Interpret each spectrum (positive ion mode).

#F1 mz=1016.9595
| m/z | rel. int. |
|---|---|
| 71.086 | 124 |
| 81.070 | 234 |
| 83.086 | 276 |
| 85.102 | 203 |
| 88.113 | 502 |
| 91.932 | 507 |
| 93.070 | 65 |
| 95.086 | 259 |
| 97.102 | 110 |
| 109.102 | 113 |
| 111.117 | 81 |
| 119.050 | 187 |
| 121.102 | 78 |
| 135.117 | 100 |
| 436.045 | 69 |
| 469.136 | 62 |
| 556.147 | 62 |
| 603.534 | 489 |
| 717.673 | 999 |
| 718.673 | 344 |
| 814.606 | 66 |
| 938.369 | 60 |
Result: Tentative composition C65H126NO6+. Likely class: Glycerolipids. (p = 0.77). Eluted at 18.0 min.
Annotated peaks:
  m/z 71.086 C5H11+
  m/z 81.070 C6H9+
  m/z 83.086 C6H11+
  m/z 85.102 C6H13+
  m/z 93.070 C7H9+
  m/z 95.086 C7H11+
  m/z 97.102 C7H13+
  m/z 109.102 C8H13+
  m/z 111.117 C8H15+
  m/z 119.050 C8H7O+
  m/z 121.102 C9H13+
  m/z 135.117 C10H15+
  m/z 603.534 C39H71O4+
  m/z 717.673 C47H89O4+
  m/z 718.673 C46H88NO4+

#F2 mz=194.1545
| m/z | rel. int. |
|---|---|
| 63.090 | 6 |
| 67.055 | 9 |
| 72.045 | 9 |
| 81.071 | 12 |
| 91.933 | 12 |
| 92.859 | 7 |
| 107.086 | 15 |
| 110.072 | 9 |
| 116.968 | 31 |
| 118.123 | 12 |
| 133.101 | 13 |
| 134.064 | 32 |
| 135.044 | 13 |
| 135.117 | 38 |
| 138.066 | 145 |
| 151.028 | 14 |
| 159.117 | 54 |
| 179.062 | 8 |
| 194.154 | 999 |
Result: Low-mass fragments fit 107.086 C8H11+, 81.071 C6H9+, 72.045 C3H6NO+, 67.055 C5H7+. No confident formula. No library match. Eluted at 18.5 min.

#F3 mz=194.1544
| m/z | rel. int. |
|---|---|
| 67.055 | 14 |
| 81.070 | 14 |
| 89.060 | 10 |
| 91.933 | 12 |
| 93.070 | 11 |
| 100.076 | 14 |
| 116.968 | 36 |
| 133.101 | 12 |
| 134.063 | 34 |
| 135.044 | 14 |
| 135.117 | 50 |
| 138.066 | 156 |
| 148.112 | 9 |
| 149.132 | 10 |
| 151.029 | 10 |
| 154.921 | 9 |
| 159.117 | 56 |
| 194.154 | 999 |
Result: Precursor loses H2O + NH3 to 159.117. Low-mass fragments fit 133.101 C10H13+, 81.070 C6H9+, 67.055 C5H7+. No confident formula. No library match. Eluted at 19.0 min.

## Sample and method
Source: Homo sapiens
Instrument: Q-Exactive
Preparation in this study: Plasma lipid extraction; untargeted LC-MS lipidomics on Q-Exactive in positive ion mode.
Clinical group: normal control
Material: plasma
Method: positive mode LC-MS, Q-Exactive
Project: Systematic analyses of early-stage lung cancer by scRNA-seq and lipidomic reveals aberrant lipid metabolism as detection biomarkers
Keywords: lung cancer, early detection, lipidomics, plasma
